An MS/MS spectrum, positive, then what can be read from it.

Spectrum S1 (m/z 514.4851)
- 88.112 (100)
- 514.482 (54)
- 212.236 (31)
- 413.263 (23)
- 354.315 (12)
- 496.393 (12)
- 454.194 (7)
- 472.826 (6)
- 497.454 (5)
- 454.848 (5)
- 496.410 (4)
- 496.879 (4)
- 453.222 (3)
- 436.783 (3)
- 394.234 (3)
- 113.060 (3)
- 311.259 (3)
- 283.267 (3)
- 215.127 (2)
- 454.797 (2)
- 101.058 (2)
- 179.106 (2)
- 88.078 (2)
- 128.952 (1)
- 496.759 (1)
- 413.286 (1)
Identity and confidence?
Tentative composition C31H64NO4+. Confidence 0.52. Retention time: 5.6 min.
Peak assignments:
  m/z 212.236 C14H30N+
  m/z 497.454 C31H61O4+
  m/z 514.482 C31H64NO4+ precursor

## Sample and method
Sample: material: lipid standards; run type: standard
Title: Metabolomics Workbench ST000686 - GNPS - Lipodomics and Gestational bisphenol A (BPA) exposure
